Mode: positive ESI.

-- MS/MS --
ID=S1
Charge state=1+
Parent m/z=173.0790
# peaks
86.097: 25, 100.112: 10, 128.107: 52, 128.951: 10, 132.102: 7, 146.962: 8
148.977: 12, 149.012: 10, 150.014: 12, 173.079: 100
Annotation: Unknown. tR 0.5 min.

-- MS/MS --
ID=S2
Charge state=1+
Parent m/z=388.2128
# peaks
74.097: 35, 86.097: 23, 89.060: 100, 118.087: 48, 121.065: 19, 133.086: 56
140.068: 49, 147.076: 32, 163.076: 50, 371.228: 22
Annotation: Best ion formula, uncertain: C22H30NO5+. This scan alone may not settle the call. tR 0.5 min.
Peaks: 163.076 C10H11O2+; 121.065 C8H9O+; 118.087 C5H12NO2+; 86.097 C5H12N+; 74.097 C4H12N+

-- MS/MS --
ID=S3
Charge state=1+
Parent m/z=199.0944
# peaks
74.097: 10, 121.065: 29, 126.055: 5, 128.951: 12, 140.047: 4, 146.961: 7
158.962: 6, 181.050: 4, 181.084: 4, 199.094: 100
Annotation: Best ion formula, uncertain: C8H16NaO4+. This scan alone may not settle the call. tR 0.5 min.

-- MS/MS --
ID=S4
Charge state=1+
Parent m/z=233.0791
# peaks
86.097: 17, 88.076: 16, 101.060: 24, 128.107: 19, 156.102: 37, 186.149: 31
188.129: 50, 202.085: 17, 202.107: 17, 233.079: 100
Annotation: Low-mass fragments fit 88.076 C4H10NO+, 86.097 C5H12N+. Often a marker: 86.097 (leucine or isoleucine immonium); isomers are possible. tR 0.5 min.

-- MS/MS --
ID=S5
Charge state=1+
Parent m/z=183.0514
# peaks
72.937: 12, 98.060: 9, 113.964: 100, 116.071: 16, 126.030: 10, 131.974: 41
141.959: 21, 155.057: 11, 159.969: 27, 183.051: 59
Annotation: Best ion formula, uncertain: C6H7N4O3+. This scan alone may not settle the call. Much of the strong signal is not assigned to this ion. tR 0.5 min.

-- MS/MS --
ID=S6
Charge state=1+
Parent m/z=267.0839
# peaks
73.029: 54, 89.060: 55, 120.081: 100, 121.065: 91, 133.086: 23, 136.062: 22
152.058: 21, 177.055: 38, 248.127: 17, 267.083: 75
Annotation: Low-mass fragments fit 120.081 C8H10N+, 89.060 C4H9O2+, 73.029 C3H5O2+. Often a marker: 120.081 (phenylalanine immonium), 89.060 (polyethylene glycol unit); isomers are possible. tR 0.5 min.

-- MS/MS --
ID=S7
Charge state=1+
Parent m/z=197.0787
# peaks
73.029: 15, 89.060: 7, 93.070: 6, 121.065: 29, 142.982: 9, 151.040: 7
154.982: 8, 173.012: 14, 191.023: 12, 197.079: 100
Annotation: C8H14NaO4+; most likely C8H14O4 as [M+Na]+. No structure assigned. tR 0.5 min.
Peaks: 197.079 precursor; 121.065 C8H9O+ loss of H5NaO3; 93.070 C7H9+; 89.060 C4H9O2+; 73.029 C3H5O2+

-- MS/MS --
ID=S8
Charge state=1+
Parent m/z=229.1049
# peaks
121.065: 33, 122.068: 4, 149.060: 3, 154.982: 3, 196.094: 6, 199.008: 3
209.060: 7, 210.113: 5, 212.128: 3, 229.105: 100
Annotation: Best ion formula, uncertain: C9H18NaO5+. This scan alone may not settle the call. tR 0.5 min.
Peaks: 229.105 precursor; 121.065 C8H9O+

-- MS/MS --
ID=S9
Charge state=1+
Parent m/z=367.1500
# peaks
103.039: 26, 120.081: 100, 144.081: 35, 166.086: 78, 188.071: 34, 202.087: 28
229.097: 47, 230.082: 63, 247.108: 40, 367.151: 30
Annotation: C17H23N2O7+; most likely C17H22N2O7 as [M+H]+. No structure assigned. tR 0.5 min.
Peaks: 367.151 precursor; 247.108 C13H15N2O3+; 230.082 C13H12NO3+; 229.097 C13H13N2O2+; 202.087 C12H12NO2+; 188.071 C11H10NO2+; 166.086 C9H12NO2+; 144.081 C10H10N+; 120.081 C8H10N+; 103.039 C4H7O3+
Possible structures for C17H22N2O7 [M+H]+ (probability): Tryptophan 2-C-mannoside, NC(Cc1c(C2OC(CO)C(O)C(O)C2O)[nH]c2ccccc12)C(=O)O: 28%; 1-beta-D-Glucopyranosyl-L-tryptophan, NC(Cc1cn(C2OC(CO)C(O)C(O)C2O)c2ccccc12)C(=O)O: 7%; other: 65%

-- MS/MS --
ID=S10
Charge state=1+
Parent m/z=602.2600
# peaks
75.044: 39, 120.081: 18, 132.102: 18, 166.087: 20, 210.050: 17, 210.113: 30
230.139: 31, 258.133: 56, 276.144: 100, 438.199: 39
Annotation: Low-mass fragments fit 132.102 C6H14NO2+, 120.081 C8H10N+, 75.044 C3H7O2+. Often a marker: 120.081 (phenylalanine immonium); isomers are possible. Ranked ion formulas (unconfirmed): C31H40NO11+ (score 0.37, explains 90%). tR 0.5 min.

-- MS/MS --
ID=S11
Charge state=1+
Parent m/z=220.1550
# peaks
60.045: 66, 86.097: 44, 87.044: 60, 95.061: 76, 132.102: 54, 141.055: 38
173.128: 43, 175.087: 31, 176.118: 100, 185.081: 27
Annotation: Composition C10H22NO4+; not identified further. This scan alone may not settle the call. Much of the strong signal is not assigned to this ion. tR 0.6 min.

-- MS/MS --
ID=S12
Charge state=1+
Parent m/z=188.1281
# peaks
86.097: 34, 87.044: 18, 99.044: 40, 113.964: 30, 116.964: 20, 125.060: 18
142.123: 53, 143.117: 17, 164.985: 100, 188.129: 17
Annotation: Composition C9H18NO3+; not identified further. tR 0.6 min.
Peaks: 188.129 precursor; 142.123 C8H16NO+ loss of CH2O2; 125.060 C7H9O2+ loss of C2H9NO; 99.044 C5H7O2+ loss of C4H11NO; 87.044 C4H7O2+; 86.097 C5H12N+

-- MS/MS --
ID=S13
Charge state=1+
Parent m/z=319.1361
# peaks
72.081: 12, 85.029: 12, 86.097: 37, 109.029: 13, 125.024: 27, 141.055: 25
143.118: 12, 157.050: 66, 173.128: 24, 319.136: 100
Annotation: Low-mass fragments fit 143.118 C7H15N2O+, 125.024 C6H5O3+, 109.029 C6H5O2+, 86.097 C5H12N+, 85.029 C4H5O2+, 72.081 C4H10N+. Often a marker: 86.097 (leucine or isoleucine immonium); isomers are possible. tR 0.6 min.

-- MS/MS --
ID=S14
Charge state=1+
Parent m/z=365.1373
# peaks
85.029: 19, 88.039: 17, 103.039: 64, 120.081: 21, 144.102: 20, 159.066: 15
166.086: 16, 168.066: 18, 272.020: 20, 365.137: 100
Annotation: Low-mass fragments fit 120.081 C8H10N+, 103.039 C4H7O3+, 88.039 C3H6NO2+, 85.029 C4H5O2+. Often a marker: 120.081 (phenylalanine immonium); isomers are possible. Ranked ion formulas (unconfirmed): C14H25N2O7S+ (score 0.13, explains 87%). tR 0.6 min.

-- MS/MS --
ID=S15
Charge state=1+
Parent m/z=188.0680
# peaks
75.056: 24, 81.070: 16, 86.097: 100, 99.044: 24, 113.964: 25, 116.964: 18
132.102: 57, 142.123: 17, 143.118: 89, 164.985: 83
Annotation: Best ion formula, uncertain: C9H11NNaO2+. This ion alone may not settle the call. Much of the strong signal is not assigned to this ion. tR 0.6 min.

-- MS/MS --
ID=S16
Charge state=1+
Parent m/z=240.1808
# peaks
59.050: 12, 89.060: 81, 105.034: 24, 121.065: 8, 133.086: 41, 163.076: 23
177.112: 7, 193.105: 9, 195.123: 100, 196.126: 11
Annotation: [M+NH4]+ of C10H22O5, probably 3,6,9,12-Tetraoxatetradecan-1-ol, CCOCCOCCOCCOCCO. tR 0.6 min.
Peaks: 195.123 C8H19O5+ loss of C2H7N; 177.112 C8H17O4+ loss of C2H9NO; 121.065 C8H9O+; 89.060 C4H9O2+; 59.050 C3H7O+
Possible structures for C10H22O5 [M+NH4]+ (probability): 3,6,9,12-Tetraoxatetradecan-1-ol, CCOCCOCCOCCOCCO: 71%; other: 29%

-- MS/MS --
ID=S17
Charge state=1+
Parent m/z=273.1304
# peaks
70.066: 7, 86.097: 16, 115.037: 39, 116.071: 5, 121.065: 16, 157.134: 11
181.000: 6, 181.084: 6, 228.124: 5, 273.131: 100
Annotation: Low-mass fragments fit 116.071 C5H10NO2+, 70.066 C4H8N+. Often a marker: 70.066 (proline immonium); isomers are possible. tR 0.6 min.

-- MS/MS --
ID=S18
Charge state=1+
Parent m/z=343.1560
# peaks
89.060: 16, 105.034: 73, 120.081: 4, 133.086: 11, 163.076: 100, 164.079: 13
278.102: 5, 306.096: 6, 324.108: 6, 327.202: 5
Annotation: [M+H]+ of C20H22O5; best candidate, uncertain: Di(propylene glycol) dibenzoate, CC(COCC(C)OC(=O)c1ccccc1)OC(=O)c1ccccc1. tR 0.6 min.
Peaks: 163.076 C10H11O2+; 105.034 C7H5O+
Possible structures for C20H22O5 [M+H]+ (probability): Di(propylene glycol) dibenzoate, CC(COCC(C)OC(=O)c1ccccc1)OC(=O)c1ccccc1: 59%; 2-(2-benzoyloxypropoxy)propyl benzoate, CC(COC(=O)c1ccccc1)OCC(C)OC(=O)c1ccccc1: 11%; 3-(3-benzoyloxypropoxy)propyl benzoate, O=C(OCCCOCCCOC(=O)c1ccccc1)c1ccccc1: 10%; 2-(1-benzoyloxypropan-2-yloxy)propyl benzoate, CC(COC(=O)c1ccccc1)OC(C)COC(=O)c1ccccc1: 9%; other: 11%

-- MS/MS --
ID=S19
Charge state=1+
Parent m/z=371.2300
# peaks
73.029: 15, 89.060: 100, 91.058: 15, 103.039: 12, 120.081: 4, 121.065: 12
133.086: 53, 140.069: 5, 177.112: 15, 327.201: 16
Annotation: [M+H]+ of C16H34O9; best candidate, uncertain: Octaethylene glycol, OCCOCCOCCOCCOCCOCCOCCOCCO. tR 0.6 min.
Peaks: 327.201 C14H31O8+ loss of C2H4O; 177.112 C8H17O4+; 133.086 C6H13O3+; 121.065 C8H9O+; 103.039 C4H7O3+; 89.060 C4H9O2+; 73.029 C3H5O2+
Possible structures for C16H34O9 [M+H]+ (probability): Octaethylene glycol, OCCOCCOCCOCCOCCOCCOCCOCCO: 63%; other: 37%

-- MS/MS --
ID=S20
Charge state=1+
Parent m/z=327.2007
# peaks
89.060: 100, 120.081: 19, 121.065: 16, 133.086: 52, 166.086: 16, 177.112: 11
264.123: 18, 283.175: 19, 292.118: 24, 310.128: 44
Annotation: Low-mass fragments fit 120.081 C8H10N+, 89.060 C4H9O2+. Often a marker: 120.081 (phenylalanine immonium), 89.060 (polyethylene glycol unit); isomers are possible. tR 0.6 min.

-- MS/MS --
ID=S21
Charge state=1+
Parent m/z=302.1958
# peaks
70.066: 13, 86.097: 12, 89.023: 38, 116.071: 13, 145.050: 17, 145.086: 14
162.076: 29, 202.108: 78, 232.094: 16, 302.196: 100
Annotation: [M+H]+ of C15H27NO5; best candidate, uncertain: CC1(C)CC(OC(=O)CCC(=O)O)CC(C)(C)N1CCO. This scan alone may not settle the call. tR 0.6 min.
Peaks: 302.196 precursor; 202.108 C9H16NO4+; 162.076 C6H12NO4+; 145.086 C7H13O3+; 145.050 C6H9O4+; 116.071 C5H10NO2+; 89.023 C3H5O3+; 86.097 C5H12N+; 70.066 C4H8N+
Possible structures for C15H27NO5 [M+H]+ (probability): CC1(C)CC(OC(=O)CCC(=O)O)CC(C)(C)N1CCO: 62%; other: 38%

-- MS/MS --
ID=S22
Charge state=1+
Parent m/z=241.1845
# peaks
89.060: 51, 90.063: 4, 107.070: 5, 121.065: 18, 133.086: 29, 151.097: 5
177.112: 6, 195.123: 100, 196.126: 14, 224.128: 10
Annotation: [M+NH4]+ of C10H22O5, probably 3,6,9,12-Tetraoxatetradecan-1-ol, CCOCCOCCOCCOCCO. Class: Organooxygen compounds. What was isolated is the M+1 isotope of that ion. tR 0.6 min.

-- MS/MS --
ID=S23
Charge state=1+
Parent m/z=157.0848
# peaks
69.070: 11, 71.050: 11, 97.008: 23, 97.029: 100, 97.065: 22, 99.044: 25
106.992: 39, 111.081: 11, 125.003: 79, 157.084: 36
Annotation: Best ion formula, uncertain: C6H14NaO3+. Much of the strong signal is not assigned to this ion. tR 0.6 min.

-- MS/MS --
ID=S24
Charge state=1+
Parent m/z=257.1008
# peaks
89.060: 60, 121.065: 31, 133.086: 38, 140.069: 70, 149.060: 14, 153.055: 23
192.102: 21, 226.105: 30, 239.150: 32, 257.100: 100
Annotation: Low-mass fragments fit 89.060 C4H9O2+. Often a marker: 89.060 (polyethylene glycol unit); isomers are possible. tR 0.6 min.

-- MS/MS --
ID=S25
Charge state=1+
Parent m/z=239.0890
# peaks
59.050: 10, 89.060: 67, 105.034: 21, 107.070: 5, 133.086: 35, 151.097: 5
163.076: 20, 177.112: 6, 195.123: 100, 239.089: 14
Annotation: Best ion formula, uncertain: C10H16NaO5+. This scan alone may not settle the call. tR 0.6 min.
Peaks: 239.089 precursor; 163.076 C10H11O2+ loss of H5NaO3; 151.097 C6H15O4+ loss of C4HNaO; 133.086 C6H13O3+; 107.070 C4H11O3+; 105.034 C7H5O+; 89.060 C4H9O2+; 59.050 C3H7O+

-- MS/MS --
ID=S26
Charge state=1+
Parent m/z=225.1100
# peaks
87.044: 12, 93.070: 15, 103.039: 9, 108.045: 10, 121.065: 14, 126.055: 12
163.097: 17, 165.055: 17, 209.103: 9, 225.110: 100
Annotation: C10H18NaO4+; most likely C10H18O4 as [M+Na]+. No structure assigned. tR 0.7 min.
Peaks: 225.110 precursor; 163.097 C7H15O4+ loss of C3H3Na; 121.065 C8H9O+; 103.039 C4H7O3+; 93.070 C7H9+; 87.044 C4H7O2+
Possible structures for C10H18O4 [M+Na]+ (probability): Sebacic acid, O=C(O)CCCCCCCCC(=O)O: 11%; other: 89%

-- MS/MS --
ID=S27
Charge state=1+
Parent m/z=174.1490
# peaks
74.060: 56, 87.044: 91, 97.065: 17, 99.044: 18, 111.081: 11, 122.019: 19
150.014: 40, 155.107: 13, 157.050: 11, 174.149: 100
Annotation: [M+H]+ of C9H19NO2; best candidate, uncertain: CC1(C)CC(O)CC(C)(C)N1O. tR 0.7 min.
Peaks: 174.149 precursor; 111.081 C7H11O+ loss of C2H9NO; 97.065 C6H9O+ loss of C3H11NO; 87.044 C4H7O2+ loss of C5H13N; 74.060 C3H8NO+
Possible structures for C9H19NO2 [M+H]+ (probability): CC1(C)CC(O)CC(C)(C)N1O: 54%; 3,3,7,7-tetramethyloxazepan-5-ol, CC1(C)CC(O)CC(C)(C)ON1: 3%; other: 43%

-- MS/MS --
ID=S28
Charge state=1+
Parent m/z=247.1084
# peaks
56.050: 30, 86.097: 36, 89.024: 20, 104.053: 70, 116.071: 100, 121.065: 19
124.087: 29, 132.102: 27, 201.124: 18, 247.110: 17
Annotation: Best ion formula, uncertain: C13H15N2O3+. This scan alone may not settle the call. tR 0.7 min.
Peaks: 247.110 precursor; 121.065 C8H9O+; 116.071 C5H10NO2+; 89.024 C3H5O3+; 56.050 C3H6N+

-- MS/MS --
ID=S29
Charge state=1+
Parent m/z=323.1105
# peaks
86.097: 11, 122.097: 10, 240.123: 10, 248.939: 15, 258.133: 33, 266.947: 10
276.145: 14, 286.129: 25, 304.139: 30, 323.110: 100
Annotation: Low-mass fragments fit 122.097 C8H12N+, 86.097 C5H12N+. Often a marker: 86.097 (leucine or isoleucine immonium); isomers are possible. tR 0.7 min.

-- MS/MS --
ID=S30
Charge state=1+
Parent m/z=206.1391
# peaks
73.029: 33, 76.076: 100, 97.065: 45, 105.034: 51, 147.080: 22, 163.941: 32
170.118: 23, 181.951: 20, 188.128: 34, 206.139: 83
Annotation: [M+H]+ of C9H19NO4; probably Dexpanthenol, CC(C)(CO)C(O)C(=O)NCCCO or a near isomer. tR 0.7 min.
Peaks: 206.139 precursor; 188.128 C9H18NO3+ loss of H2O; 170.118 C9H16NO2+ loss of 2 H2O; 105.034 C7H5O+; 97.065 C6H9O+; 76.076 C3H10NO+; 73.029 C3H5O2+
Possible structures for C9H19NO4 [M+H]+ (probability): Dexpanthenol, CC(C)(CO)C(O)C(=O)NCCCO: 34%; CC(C)(CO)C(O)C(=O)OCCCN (in silico): 4%; other: 62%

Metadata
Sample origin: Homo sapiens
Mass spectrometer: Q Exactive
Run details: time: day 6; extract: ethanol-water (9:1); material: feces; method: C18 reverse phase, positive ESI, Q Exactive
